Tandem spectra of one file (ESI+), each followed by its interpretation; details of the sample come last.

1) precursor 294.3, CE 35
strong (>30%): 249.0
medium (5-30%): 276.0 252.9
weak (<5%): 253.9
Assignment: Ion formula probably C15H36NO4+. The call may need more than this one scan. Eluted at 2696 s.

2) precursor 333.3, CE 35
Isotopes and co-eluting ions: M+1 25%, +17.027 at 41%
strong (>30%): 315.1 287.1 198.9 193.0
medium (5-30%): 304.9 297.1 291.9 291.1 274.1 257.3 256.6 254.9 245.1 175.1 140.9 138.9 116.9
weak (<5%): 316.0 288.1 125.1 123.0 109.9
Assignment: Ion formula probably C19H41O4+. The call may need more than this one scan. Eluted at 2666 s.

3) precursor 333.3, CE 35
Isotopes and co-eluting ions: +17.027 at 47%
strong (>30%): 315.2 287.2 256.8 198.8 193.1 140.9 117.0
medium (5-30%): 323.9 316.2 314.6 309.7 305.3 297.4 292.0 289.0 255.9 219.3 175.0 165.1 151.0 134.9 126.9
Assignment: Ion formula probably C19H41O4+. The call may need more than this one scan. Eluted at 2724 s.

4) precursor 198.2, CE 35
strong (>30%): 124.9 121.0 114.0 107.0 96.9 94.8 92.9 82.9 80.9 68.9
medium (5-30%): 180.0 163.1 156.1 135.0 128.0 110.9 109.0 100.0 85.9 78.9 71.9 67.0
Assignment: Ion formula probably C12H24NO+. The call may need more than this one scan. Eluted at 2692 s.

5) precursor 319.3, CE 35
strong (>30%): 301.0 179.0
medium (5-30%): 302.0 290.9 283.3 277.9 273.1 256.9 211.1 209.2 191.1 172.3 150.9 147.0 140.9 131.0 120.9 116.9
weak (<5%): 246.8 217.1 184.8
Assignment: Ion formula probably C18H39O4+. The call may need more than this one scan. Eluted at 2754 s.

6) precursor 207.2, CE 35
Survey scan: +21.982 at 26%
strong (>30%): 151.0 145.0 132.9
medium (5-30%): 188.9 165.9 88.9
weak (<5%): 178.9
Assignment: Ion formula probably C10H23O4+. The call may need more than this one scan. Eluted at 2674 s.

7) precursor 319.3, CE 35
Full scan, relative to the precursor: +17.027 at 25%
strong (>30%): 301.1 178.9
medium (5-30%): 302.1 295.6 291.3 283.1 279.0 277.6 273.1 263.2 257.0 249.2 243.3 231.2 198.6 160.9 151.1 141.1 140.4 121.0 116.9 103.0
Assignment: Ion formula probably C18H39O4+. The call may need more than this one scan. Eluted at 2722 s.

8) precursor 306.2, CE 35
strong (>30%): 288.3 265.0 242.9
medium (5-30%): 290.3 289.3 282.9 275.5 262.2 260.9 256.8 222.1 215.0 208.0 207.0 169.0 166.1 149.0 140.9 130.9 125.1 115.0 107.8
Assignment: Ion formula probably C14H28NO6+. The call may need more than this one scan. Eluted at 2676 s.

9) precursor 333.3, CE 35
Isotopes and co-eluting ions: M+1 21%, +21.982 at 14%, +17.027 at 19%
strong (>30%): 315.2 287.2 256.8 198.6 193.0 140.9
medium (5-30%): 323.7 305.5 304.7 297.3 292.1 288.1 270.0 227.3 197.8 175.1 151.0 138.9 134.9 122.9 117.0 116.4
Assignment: Ion formula probably C19H41O4+. The call may need more than this one scan. Eluted at 2750 s.

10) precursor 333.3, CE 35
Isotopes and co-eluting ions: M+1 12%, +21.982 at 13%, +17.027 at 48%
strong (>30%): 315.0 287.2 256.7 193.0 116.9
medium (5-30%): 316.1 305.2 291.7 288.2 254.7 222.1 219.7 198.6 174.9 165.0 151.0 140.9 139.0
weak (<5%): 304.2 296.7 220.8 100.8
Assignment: Ion formula probably C19H41O4+. The call may need more than this one scan. Eluted at 2670 s.

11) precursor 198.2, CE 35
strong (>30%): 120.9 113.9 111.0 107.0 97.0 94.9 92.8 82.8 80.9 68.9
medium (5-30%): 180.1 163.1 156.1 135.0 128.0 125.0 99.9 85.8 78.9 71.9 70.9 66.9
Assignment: Ion formula probably C12H24NO+. The call may need more than this one scan. Eluted at 2663 s.

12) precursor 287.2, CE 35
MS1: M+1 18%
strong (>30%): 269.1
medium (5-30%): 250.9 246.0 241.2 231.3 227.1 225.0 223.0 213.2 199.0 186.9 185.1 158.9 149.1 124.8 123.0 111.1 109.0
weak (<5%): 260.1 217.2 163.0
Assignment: Ion formula probably C16H31O4+. The call may need more than this one scan. Eluted at 2693 s.

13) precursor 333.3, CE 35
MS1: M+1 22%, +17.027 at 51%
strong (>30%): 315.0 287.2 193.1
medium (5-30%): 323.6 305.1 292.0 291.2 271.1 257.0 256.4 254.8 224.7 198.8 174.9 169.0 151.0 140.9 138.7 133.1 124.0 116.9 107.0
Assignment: Ion formula probably C19H41O4+. The call may need more than this one scan. Eluted at 2698 s.

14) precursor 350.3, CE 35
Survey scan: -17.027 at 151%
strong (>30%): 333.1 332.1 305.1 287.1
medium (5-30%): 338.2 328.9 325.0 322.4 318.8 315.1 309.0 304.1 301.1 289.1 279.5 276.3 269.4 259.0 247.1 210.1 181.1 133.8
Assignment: Ion formula probably C19H44NO4+. The call may need more than this one scan. Eluted at 2688 s.

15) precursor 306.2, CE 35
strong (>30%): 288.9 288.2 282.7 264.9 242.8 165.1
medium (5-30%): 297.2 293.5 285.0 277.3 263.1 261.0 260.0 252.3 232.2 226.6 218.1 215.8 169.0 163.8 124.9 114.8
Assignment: Ion formula probably C14H28NO6+. The call may need more than this one scan. Eluted at 2701 s.

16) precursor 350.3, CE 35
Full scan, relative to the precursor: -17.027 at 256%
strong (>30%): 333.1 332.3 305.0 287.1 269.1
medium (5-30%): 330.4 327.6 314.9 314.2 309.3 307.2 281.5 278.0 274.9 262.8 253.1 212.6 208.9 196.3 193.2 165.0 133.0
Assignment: Ion formula probably C19H44NO4+. The call may need more than this one scan. Eluted at 2723 s.

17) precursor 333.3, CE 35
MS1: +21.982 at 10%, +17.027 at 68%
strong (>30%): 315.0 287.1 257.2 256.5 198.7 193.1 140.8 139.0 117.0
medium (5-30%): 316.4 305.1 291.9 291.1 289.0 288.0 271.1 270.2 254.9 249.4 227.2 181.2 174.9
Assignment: Ion formula probably C19H41O4+. The call may need more than this one scan. Eluted at 2746 s.

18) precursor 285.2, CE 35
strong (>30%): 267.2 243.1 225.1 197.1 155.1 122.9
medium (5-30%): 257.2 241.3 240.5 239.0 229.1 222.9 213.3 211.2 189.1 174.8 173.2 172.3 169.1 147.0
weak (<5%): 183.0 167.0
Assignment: Ion formula probably C20H29O+. The call may need more than this one scan. Eluted at 2676 s.

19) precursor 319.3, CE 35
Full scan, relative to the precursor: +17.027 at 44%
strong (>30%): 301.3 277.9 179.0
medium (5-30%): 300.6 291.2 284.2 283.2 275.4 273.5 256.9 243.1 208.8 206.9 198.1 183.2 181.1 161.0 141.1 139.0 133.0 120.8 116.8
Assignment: Ion formula probably C18H39O4+. The call may need more than this one scan. Eluted at 2683 s.

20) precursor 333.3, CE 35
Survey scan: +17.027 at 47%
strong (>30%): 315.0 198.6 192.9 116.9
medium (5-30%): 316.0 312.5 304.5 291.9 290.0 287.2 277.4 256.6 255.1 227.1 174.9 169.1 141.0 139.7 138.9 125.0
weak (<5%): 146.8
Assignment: Ion formula probably C19H41O4+. The call may need more than this one scan. Eluted at 2719 s.

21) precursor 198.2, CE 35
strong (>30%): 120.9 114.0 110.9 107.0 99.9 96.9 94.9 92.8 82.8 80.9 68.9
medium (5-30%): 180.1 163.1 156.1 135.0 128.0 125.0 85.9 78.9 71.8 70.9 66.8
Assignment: Ion formula probably C12H24NO+. The call may need more than this one scan. The spectrum may be mixed. Eluted at 2715 s.

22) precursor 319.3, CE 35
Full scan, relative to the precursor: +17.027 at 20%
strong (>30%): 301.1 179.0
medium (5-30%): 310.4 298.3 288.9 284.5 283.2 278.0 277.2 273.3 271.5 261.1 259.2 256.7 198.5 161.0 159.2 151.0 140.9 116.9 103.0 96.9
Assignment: Ion formula probably C18H39O4+. The call may need more than this one scan. Eluted at 2676 s.

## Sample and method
Instrument: LTQ-FT (Thermo Fisher Scientific)
Run details: blank or medium control
Title: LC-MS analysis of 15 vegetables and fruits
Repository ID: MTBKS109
